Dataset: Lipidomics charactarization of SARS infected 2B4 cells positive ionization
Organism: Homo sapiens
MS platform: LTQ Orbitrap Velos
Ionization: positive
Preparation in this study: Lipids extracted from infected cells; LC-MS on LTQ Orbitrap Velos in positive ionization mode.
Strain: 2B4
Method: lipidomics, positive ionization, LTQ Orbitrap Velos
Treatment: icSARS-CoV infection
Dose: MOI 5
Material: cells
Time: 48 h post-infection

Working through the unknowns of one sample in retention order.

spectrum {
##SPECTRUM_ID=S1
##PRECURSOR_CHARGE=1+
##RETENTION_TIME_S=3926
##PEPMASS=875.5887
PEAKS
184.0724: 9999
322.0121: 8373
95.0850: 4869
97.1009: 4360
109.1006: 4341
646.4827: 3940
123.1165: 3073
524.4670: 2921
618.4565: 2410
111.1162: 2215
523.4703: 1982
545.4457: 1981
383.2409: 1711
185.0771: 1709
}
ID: Fragments with one fitting formula: 123.1165 C9H15+, 111.1162 C8H15+, 109.1006 C8H13+, 97.1009 C7H13+, 95.0850 C7H11+.

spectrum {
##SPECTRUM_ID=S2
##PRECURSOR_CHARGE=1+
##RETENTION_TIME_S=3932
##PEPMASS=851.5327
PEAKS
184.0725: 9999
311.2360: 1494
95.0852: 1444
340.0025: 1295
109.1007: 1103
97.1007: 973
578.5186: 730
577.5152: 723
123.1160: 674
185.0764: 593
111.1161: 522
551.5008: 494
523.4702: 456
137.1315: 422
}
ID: Fragments with one fitting formula: 123.1160 C9H15+, 111.1161 C8H15+, 109.1007 C8H13+, 97.1007 C7H13+, 95.0852 C7H11+.

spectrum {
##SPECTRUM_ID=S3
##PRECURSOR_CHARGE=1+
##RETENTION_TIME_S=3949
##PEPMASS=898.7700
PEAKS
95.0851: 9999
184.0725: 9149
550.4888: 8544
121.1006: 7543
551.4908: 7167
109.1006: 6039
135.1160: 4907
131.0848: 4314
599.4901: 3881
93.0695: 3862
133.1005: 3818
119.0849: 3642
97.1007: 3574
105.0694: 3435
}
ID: Fragments with one fitting formula: 135.1160 C10H15+, 133.1005 C10H13+, 131.0848 C10H11+, 121.1006 C9H13+, 119.0849 C9H11+, 109.1006 C8H13+, 105.0694 C8H9+, 97.1007 C7H13+, 95.0851 C7H11+, 93.0695 C7H9+.

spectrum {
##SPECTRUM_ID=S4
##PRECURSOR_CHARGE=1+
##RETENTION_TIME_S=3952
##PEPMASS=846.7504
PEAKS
575.5366: 9999 = C38H71O3+
547.5226: 6152
829.7768: 2293
603.5857: 626
524.5505: 471
576.1896: 466
}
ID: Tentative composition C53H100NO6+.

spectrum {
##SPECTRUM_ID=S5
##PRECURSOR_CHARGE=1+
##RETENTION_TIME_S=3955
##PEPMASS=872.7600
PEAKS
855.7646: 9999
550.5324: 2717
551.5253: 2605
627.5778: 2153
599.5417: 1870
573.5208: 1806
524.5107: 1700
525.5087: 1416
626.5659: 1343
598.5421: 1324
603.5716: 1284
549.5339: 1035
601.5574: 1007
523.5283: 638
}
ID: Tentative composition C55H100NO6+. The selected precursor is its M+2 isotope peak.

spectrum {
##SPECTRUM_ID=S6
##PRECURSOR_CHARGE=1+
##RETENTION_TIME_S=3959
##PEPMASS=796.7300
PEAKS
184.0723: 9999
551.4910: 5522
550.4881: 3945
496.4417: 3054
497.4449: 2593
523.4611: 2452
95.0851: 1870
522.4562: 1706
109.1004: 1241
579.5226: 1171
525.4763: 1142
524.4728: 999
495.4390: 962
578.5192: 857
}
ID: Fragments with one fitting formula: 109.1004 C8H13+, 95.0851 C7H11+.

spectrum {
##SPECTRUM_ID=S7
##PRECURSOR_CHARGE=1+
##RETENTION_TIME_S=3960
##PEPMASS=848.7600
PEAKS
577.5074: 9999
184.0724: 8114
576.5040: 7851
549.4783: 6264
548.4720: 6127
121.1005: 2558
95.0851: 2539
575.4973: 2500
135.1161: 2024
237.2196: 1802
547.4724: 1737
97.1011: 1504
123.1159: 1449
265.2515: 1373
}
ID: Fragments with one fitting formula: 135.1161 C10H15+, 123.1159 C9H15+, 121.1005 C9H13+, 97.1011 C7H13+, 95.0851 C7H11+.

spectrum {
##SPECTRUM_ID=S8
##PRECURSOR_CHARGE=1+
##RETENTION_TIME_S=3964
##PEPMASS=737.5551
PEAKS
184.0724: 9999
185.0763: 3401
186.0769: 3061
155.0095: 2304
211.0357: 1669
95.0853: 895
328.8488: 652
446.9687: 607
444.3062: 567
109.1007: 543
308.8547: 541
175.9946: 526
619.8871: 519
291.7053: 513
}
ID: Fragments with one fitting formula: 109.1007 C8H13+, 95.0853 C7H11+.

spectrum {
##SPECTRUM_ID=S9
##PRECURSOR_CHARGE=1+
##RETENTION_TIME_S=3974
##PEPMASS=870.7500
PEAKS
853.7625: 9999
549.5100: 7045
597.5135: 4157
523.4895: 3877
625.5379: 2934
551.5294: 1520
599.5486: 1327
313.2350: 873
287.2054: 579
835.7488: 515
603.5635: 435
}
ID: Tentative composition C55H100NO6+.

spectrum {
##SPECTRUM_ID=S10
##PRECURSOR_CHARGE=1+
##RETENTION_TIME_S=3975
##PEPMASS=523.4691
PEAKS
95.0852: 9999 = C7H11+
109.1006: 7138 = C8H13+
523.4696: 6220 = C33H63O4+ precursor
123.1162: 4201 = C9H15+
97.1008: 3110 = C7H13+
211.2045: 1888 = C14H27O+
137.1317: 1855 = C10H17+
111.1163: 1765 = C8H15+
239.2357: 1146 = C16H31O+
121.1005: 821 = C9H13+
135.1161: 580 = C10H15+
151.1470: 556 = C11H19+
96.0885: 457
125.1322: 411 = C9H17+
}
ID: Tentative composition C33H63O4+.

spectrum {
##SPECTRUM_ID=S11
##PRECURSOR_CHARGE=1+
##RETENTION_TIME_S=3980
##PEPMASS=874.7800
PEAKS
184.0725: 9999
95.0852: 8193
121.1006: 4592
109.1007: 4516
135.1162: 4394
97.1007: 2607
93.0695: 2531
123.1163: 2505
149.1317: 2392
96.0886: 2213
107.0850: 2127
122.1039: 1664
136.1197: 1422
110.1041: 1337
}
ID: Fragments with one fitting formula: 149.1317 C11H17+, 135.1162 C10H15+, 123.1163 C9H15+, 121.1006 C9H13+, 109.1007 C8H13+, 107.0850 C8H11+, 97.1007 C7H13+, 95.0852 C7H11+, 93.0695 C7H9+.

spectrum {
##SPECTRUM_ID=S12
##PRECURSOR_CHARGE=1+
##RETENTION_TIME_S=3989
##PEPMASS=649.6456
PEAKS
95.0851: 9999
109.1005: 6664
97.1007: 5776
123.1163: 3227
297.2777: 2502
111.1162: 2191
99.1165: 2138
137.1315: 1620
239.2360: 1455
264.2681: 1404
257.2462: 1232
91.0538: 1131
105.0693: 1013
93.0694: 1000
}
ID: Tentative formulas, best first: C43H85O3+ (score 0.84, explains 92%). The first would be C43H84O3 as [M+H]+. Under C43H85O3+: fragments: 297.2777 C19H37O2+, 257.2462 C16H33O2+, 239.2360 C16H31O+, 137.1315 C10H17+, 123.1163 C9H15+, 111.1162 C8H15+, 109.1005 C8H13+, 105.0693 C8H9+, 99.1165 C7H15+, 97.1007 C7H13+, 95.0851 C7H11+, 93.0694 C7H9+, 91.0538 C7H7+.

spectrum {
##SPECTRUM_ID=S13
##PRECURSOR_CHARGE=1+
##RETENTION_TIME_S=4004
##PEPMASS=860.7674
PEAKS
561.5397: 9999
589.5399: 9154
575.5397: 8251 = C38H71O3+
843.8088: 3840
603.5721: 1478
547.5275: 532
563.4626: 515 = C35H63O5+
184.0132: 511
}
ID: The ion is C54H102NO6+. Class: Glycerolipids. A better scan would help confirm this.

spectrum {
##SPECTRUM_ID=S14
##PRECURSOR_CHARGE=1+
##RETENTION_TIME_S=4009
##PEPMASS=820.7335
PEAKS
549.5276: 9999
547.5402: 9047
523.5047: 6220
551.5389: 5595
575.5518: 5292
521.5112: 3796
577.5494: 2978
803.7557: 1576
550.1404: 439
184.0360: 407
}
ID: Tentative composition C51H98NO6+.

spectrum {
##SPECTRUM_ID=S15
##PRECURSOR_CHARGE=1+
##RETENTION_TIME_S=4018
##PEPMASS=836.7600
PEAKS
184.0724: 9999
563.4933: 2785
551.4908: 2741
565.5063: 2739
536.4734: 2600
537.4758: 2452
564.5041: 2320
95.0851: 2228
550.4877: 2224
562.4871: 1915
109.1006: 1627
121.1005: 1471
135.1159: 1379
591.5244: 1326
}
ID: Fragments with one fitting formula: 135.1159 C10H15+, 121.1005 C9H13+, 109.1006 C8H13+, 95.0851 C7H11+.
